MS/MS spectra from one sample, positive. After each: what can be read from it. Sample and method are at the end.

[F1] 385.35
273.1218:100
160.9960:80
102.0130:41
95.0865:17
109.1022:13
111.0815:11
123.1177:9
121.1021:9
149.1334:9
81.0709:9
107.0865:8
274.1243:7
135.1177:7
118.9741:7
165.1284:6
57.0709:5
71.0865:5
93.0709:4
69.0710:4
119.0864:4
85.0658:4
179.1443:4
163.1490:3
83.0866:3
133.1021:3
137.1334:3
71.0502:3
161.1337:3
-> Low-mass fragments fit 165.1284 C11H17O+. Formula: undetermined. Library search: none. RT = 507 s

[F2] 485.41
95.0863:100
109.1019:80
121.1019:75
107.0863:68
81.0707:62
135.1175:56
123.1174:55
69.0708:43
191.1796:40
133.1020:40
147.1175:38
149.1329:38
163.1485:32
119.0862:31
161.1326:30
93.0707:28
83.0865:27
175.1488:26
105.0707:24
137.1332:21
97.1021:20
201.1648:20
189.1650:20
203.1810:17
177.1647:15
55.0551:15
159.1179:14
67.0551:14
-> Low-mass fragments fit 163.1485 C12H19+, 137.1332 C10H17+, 119.0862 C9H11+, 109.1019 C8H13+, 107.0863 C8H11+, 105.0707 C8H9+, 97.1021 C7H13+, 95.0863 C7H11+, 93.0707 C7H9+, 81.0707 C6H9+, 67.0551 C5H7+. Formula: undetermined. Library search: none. RT = 508 s

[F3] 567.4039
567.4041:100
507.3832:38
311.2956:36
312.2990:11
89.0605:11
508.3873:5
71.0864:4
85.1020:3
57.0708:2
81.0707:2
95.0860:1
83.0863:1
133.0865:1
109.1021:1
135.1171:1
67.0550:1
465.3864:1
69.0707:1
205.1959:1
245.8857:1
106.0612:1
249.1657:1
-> Low-mass fragments fit 89.0605 C4H9O2+, 85.1020 C6H13+. Formula: undetermined. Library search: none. RT = 510 s

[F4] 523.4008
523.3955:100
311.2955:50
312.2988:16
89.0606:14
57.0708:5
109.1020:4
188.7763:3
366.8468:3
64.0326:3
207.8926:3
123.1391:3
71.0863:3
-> Low-mass fragments fit 109.1020 C8H13+, 71.0863 C5H11+. Formula: undetermined. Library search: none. RT = 511 s

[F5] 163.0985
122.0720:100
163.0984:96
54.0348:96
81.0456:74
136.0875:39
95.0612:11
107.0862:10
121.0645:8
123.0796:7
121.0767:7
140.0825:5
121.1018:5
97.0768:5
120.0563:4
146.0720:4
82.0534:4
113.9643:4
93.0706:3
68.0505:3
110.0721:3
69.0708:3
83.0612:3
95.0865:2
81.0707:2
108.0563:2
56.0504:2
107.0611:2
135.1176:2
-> Low-mass fragments fit 136.0875 C7H10N3+, 121.0767 C7H9N2+, 107.0862 C8H11+, 95.0612 C5H7N2+, 81.0456 C4H5N2+. Formula: undetermined. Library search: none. RT = 511 s

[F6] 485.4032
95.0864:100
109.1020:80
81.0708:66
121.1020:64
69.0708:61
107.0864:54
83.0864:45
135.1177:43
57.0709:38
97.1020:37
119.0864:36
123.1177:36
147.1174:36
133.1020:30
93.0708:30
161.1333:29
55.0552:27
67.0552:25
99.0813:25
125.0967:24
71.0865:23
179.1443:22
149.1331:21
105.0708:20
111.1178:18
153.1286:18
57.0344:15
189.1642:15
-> Low-mass fragments fit 125.0967 C8H13O+, 119.0864 C9H11+, 109.1020 C8H13+, 107.0864 C8H11+, 105.0708 C8H9+, 99.0813 C6H11O+, 97.1020 C7H13+, 95.0864 C7H11+, 93.0708 C7H9+, 83.0864 C6H11+. Formula: undetermined. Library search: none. RT = 511 s

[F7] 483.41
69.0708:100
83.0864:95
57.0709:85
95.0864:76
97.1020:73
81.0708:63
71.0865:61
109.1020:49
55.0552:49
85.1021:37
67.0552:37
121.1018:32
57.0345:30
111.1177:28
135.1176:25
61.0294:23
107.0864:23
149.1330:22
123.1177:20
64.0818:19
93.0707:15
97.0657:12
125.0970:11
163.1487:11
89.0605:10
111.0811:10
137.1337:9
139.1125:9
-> Low-mass fragments fit 163.1487 C12H19+, 139.1125 C9H15O+, 125.0970 C8H13O+, 111.1177 C8H15+, 111.0811 C7H11O+, 109.1020 C8H13+, 107.0864 C8H11+, 97.1020 C7H13+, 97.0657 C6H9O+, 95.0864 C7H11+, 93.0707 C7H9+, 89.0605 C4H9O2+. Formula: undetermined. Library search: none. RT = 511 s

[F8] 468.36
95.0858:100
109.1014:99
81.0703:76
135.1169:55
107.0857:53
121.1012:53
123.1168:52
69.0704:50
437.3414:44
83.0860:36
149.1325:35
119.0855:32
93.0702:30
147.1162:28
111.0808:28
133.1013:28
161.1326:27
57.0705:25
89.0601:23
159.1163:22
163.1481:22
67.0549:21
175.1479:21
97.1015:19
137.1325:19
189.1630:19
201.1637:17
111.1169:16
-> Low-mass fragments fit 163.1481 C12H19+, 137.1325 C10H17+, 119.0855 C9H11+, 111.1169 C8H15+, 111.0808 C7H11O+, 109.1014 C8H13+, 107.0857 C8H11+, 97.1015 C7H13+, 95.0858 C7H11+, 93.0702 C7H9+, 89.0601 C4H9O2+, 83.0860 C6H11+, 81.0703 C6H9+, 69.0704 C5H9+, 67.0549 C5H7+, 57.0705 C4H9+. Formula: undetermined. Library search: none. RT = 512 s

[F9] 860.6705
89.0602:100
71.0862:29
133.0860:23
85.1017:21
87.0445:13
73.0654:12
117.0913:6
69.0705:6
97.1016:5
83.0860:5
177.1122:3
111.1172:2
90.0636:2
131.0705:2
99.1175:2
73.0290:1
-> Low-mass fragments fit 117.0913 C6H13O2+, 97.1016 C7H13+, 89.0602 C4H9O2+, 87.0445 C4H7O2+, 85.1017 C6H13+, 83.0860 C6H11+, 73.0654 C4H9O+, 71.0862 C5H11+, 69.0705 C5H9+. Formula: undetermined. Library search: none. RT = 516 s

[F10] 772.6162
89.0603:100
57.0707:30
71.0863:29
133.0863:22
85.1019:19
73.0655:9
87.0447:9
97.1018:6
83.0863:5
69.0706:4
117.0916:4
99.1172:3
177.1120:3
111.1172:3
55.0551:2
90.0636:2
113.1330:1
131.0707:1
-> Low-mass fragments fit 97.1018 C7H13+, 89.0603 C4H9O2+, 87.0447 C4H7O2+, 85.1019 C6H13+, 73.0655 C4H9O+, 71.0863 C5H11+. Formula: undetermined. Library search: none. RT = 517 s

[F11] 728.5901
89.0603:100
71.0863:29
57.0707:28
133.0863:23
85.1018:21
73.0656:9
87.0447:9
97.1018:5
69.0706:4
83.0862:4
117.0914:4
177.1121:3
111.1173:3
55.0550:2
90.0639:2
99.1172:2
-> Low-mass fragments fit 97.1018 C7H13+, 89.0603 C4H9O2+, 87.0447 C4H7O2+, 85.1018 C6H13+, 73.0656 C4H9O+, 71.0863 C5H11+. Formula: undetermined. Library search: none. RT = 518 s

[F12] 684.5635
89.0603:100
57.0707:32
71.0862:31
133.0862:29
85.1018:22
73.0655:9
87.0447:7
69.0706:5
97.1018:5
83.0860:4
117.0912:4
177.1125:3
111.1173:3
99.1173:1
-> Low-mass fragments fit 89.0603 C4H9O2+, 87.0447 C4H7O2+, 85.1018 C6H13+, 73.0655 C4H9O+, 71.0862 C5H11+, 57.0707 C4H9+. Formula: undetermined. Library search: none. RT = 519 s

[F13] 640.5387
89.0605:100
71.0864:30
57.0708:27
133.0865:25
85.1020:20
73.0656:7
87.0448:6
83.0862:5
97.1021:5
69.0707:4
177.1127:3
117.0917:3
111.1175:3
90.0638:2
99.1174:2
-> Low-mass fragments fit 97.1021 C7H13+, 89.0605 C4H9O2+, 87.0448 C4H7O2+, 85.1020 C6H13+, 83.0862 C6H11+, 73.0656 C4H9O+. Formula: undetermined. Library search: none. RT = 520 s

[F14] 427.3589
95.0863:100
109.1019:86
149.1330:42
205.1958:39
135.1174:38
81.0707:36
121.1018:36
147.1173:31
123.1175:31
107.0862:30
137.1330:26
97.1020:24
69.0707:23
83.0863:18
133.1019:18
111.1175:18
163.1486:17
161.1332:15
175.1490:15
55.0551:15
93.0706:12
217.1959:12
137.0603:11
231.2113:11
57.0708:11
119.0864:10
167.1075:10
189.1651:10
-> Low-mass fragments fit 167.1075 C10H15O2+, 163.1486 C12H19+, 137.1330 C10H17+, 137.0603 C8H9O2+, 119.0864 C9H11+, 111.1175 C8H15+, 109.1019 C8H13+, 107.0862 C8H11+, 97.1020 C7H13+, 95.0863 C7H11+, 93.0706 C7H9+, 83.0863 C6H11+, 81.0707 C6H9+. Formula: undetermined. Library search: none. RT = 520 s

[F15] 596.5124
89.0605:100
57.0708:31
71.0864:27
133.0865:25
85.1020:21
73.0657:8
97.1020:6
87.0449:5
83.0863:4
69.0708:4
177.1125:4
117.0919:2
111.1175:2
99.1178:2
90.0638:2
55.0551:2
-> Low-mass fragments fit 97.1020 C7H13+, 89.0605 C4H9O2+, 85.1020 C6H13+. Formula: undetermined. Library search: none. RT = 520 s

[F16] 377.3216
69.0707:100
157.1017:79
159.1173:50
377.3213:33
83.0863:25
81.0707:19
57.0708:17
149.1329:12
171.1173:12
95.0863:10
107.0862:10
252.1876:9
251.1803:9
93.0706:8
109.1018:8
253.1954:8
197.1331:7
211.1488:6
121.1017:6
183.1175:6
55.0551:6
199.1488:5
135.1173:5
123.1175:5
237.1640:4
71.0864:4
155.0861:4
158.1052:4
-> Low-mass fragments fit 171.1173 C13H15+, 157.1017 C12H13+, 109.1018 C8H13+, 107.0862 C8H11+, 95.0863 C7H11+, 93.0706 C7H9+, 83.0863 C6H11+, 81.0707 C6H9+. Formula: undetermined. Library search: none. RT = 521 s

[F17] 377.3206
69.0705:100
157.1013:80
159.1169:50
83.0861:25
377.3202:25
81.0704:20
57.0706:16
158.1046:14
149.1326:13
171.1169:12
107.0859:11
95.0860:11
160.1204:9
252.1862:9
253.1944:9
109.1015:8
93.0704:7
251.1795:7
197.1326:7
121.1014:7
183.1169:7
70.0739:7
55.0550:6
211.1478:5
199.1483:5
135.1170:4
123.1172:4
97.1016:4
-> Low-mass fragments fit 171.1169 C13H15+, 157.1013 C12H13+, 109.1015 C8H13+, 107.0859 C8H11+, 95.0860 C7H11+, 93.0704 C7H9+, 83.0861 C6H11+, 81.0704 C6H9+, 69.0705 C5H9+, 57.0706 C4H9+, 55.0550 C4H7+. Formula: undetermined. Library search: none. RT = 522 s

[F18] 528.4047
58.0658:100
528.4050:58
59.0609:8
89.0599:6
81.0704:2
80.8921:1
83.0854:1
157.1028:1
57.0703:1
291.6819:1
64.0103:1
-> Low-mass fragments fit 89.0599 C4H9O2+, 59.0609 C2H7N2+, 58.0658 C3H8N+. Formula: undetermined. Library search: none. RT = 522 s

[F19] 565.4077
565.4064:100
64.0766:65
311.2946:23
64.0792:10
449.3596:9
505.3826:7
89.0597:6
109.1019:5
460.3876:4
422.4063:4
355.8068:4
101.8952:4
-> Low-mass fragments fit 109.1019 C8H13+, 89.0597 C4H9O2+. Formula: undetermined. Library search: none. RT = 523 s

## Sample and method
Species: Euphorbiaceae
MS platform: Q-Exactive Plus
Study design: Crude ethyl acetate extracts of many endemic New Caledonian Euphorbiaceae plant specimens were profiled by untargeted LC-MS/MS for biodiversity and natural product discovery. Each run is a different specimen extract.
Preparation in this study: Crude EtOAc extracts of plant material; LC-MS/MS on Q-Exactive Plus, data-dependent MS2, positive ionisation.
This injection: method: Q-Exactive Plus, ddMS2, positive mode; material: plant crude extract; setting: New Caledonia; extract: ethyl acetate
Project: New Caledonian Euphorbiaceae part2
Accession: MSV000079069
